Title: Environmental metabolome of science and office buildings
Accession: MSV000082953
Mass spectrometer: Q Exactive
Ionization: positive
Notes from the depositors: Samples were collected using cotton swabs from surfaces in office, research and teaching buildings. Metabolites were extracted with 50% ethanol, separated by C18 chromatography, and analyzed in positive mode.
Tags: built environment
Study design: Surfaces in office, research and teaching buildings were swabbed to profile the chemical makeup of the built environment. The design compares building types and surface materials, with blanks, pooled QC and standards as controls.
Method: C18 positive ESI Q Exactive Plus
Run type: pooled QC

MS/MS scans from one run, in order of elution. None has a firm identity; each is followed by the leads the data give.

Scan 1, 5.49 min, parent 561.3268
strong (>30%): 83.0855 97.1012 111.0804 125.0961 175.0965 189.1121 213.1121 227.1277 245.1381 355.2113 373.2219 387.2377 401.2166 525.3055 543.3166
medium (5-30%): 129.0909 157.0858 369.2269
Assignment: Neutral losses: H2O to 543.3166, 2 H2O to 525.3055. Fragment formulas: 227.1277 C12H19O4+, 189.1121 C9H17O4+, 175.0965 C8H15O4+, 125.0961 C8H13O+, 97.1012 C7H13+, 83.0855 C6H11+. Tentative composition C28H49O11+.

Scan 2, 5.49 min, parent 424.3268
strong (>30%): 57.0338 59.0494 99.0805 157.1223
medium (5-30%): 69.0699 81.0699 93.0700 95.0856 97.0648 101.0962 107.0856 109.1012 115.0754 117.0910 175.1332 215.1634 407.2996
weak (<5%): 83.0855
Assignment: Neutral losses: NH3 to 407.2996. Assigned ions: 157.1223 C9H17O2+, 115.0754 C6H11O2+, 99.0805 C6H11O+, 81.0699 C6H9+, 59.0494 C3H7O+, 57.0338 C3H5O+. Tentatively C=CCOCC(C)OCC(C)OCC(C)OCC(C)OCC(C)OCC(C)O (C21H42O7, [M+NH4]+). Likely class: Organooxygen compounds.
Chance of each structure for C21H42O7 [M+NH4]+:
  58% C=CCOCC(C)OCC(C)OCC(C)OCC(C)OCC(C)OCC(C)O
  3% C=CCOC(C)COC(C)COC(C)COC(C)COC(C)COC(C)CO (in silico)
  39% none of these

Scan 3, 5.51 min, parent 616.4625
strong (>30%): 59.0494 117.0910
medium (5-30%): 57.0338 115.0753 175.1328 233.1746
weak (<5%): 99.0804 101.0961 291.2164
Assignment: Fragments: 117.0910 C6H13O2+, 59.0494 C3H7O+. [M+NH4]+ of C30H62O11, probably PPG (10), CC(O)COC(C)COC(C)COC(C)COC(C)COC(C)COC(C)COC(C)COC(C)COC(C)CO. Likely class: Organooxygen compounds.
Chance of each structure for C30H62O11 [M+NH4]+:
  81% PPG (10), CC(O)COC(C)COC(C)COC(C)COC(C)COC(C)COC(C)COC(C)COC(C)COC(C)CO
  6% CC(O)COC(C)COC(C)COC(C)COC(C)COCC(C)OCC(C)OCC(C)OCC(C)OCC(C)O
  13% none of these

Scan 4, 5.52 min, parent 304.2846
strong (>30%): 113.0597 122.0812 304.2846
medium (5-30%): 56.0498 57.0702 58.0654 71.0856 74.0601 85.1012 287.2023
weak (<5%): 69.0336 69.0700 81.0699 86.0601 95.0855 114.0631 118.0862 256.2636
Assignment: Tentatively N,N-bis(2-hydroxyethyl)tridecan-1-amine oxide, CCCCCCCCCCCCC[N+]([O-])(CCO)CCO or a related isomer (C17H37NO3, [M+H]+).
Chance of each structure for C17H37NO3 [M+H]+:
  58% N,N-bis(2-hydroxyethyl)tridecan-1-amine oxide, CCCCCCCCCCCCC[N+]([O-])(CCO)CCO
  42% none of these

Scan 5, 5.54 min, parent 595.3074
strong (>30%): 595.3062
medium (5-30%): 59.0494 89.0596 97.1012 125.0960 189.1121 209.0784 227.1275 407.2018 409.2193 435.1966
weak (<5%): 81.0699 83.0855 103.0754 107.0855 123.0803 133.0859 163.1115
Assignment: Tentative composition C29H48NaO11+. This ion alone may not settle the call.

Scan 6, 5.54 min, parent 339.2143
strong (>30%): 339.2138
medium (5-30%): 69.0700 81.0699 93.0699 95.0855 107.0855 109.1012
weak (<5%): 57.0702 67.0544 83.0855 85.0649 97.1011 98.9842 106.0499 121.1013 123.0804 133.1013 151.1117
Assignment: Fragment formulas: 109.1012 C8H13+, 95.0855 C7H11+, 81.0699 C6H9+, 69.0700 C5H9+. Ion C17H32NaO5+, likely [M+Na]+ of C17H32O5; structure open.

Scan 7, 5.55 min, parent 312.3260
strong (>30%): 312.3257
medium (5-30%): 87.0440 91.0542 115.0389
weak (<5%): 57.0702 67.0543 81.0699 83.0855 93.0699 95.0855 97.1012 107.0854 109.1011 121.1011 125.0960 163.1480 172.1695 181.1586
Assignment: Tentative composition C20H42NO+. This scan alone may not settle the call.

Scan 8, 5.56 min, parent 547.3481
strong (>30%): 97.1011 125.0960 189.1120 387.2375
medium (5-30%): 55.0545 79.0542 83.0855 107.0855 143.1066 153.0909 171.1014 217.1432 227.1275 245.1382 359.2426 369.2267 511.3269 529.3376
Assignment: Neutral losses: H2O to 529.3376, 2 H2O to 511.3269. Fragments: 387.2375 C20H35O7+, 189.1120 C9H17O4+, 125.0960 C8H13O+. Ion C28H51O10+, likely [M+H]+ of C28H50O10; structure open.

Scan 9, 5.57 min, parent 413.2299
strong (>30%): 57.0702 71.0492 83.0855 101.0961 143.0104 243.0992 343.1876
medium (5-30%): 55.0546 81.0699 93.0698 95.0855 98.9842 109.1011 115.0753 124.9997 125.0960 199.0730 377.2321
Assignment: Fragment formulas: 343.1876 C14H32O7P+, 243.0992 C8H20O6P+, 143.0104 C2H8O5P+, 57.0702 C4H9+. Ion C18H38O8P+, likely [M+H]+ of C18H37O8P; structure open. Likely class: Organic phosphoric acids and derivatives.
Chance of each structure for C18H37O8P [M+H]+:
  7% bis(2-butoxyethyl) 2-(4-oxobutoxy)ethyl phosphate, CCCCOCCOP(=O)(OCCOCCCC)OCCOCCCC=O
  7% CCCCOCCOP(=O)(OCCOCCCC)OCCOCCC(C)=O (in silico)
  86% none of these

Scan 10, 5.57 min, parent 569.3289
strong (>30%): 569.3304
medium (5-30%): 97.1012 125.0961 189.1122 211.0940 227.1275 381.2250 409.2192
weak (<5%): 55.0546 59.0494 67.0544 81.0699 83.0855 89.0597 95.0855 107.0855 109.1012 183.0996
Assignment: Main product ions: 409.2192 C20H34NaO7+, 381.2250 C19H34NaO6+, 125.0961 C8H13O+. Tentative composition C28H50NaO10+.

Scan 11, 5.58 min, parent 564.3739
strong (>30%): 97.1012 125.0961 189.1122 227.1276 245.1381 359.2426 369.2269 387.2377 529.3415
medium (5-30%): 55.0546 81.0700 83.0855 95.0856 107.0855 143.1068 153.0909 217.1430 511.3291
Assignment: Candidate ion formulas, none certain: C28H54NO10+, score 0.59. If C28H54NO10+: main product ions: 387.2377 C20H35O7+, 189.1122 C9H17O4+, 125.0961 C8H13O+, 97.1012 C7H13+. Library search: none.

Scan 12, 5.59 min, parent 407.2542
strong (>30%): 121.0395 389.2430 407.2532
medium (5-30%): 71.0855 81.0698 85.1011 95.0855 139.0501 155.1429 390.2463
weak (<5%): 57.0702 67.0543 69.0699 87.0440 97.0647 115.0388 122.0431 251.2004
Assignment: Neutral losses: H2O to 389.2430. Ion C22H35N2O5+, likely [M+H]+ of C22H34N2O5; structure open. This scan alone may not settle the call.
Chance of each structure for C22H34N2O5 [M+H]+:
  13% O=C(O)CCCCCCCCCCCCCCC(=O)Nc1ncccc1C(=O)O (in silico)
  87% none of these

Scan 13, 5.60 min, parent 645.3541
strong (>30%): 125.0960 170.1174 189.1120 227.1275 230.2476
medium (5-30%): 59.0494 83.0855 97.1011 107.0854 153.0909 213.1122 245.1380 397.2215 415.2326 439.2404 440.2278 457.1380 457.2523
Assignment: Small ions: 170.1174 C9H16NO2+, 125.0960 C8H13O+, 97.1011 C7H13+. No confident formula. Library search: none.

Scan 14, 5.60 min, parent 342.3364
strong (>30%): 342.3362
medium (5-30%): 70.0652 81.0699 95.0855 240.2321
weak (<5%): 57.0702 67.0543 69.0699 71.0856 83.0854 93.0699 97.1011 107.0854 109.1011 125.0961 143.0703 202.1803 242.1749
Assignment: Tentative composition C21H44NO2+. This ion alone may not settle the call.

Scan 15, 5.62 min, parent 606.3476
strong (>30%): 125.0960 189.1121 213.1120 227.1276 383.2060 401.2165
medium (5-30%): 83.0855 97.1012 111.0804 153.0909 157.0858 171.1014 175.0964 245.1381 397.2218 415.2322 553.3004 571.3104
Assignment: Neutral losses: H2O + NH3 to 571.3104. Fragments: 401.2165 C20H33O8+, 227.1276 C12H19O4+, 189.1121 C9H17O4+. Tentative composition C29H52NO12+.
